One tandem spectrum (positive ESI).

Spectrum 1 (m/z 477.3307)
110.071, int 3
119.086, int 2 C9H11+
123.055, int 30 C6H7N2O+
124.063, int 2
126.091, int 3 C7H12NO+
129.065, int 2
135.117, int 3 C10H15+
136.074, int 3
141.065, int 23 C6H9N2O2+
142.064, int 2
156.075, int 2
166.086, int 2 C9H12NO2+
226.121, int 2
227.182, int 4
262.115, int 2
337.202, int 2 C19H29O5+
362.235, int 2
391.285, int 3 C24H39O4+ (C3H6N2O lost)
417.318, int 3
459.318, int 3
474.335, int 6
475.321, int 3
477.332, int 100 C27H45N2O5+ precursor
-> Ion formula probably C27H45N2O5+. This scan alone may not settle the call. (p = 0.79). Elutes at 329 s.

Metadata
Organism: Homo sapiens
Mass spectrometer: maXis
Study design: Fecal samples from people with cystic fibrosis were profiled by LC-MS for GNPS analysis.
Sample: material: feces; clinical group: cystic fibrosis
Data set: CF Fecal study
Accession: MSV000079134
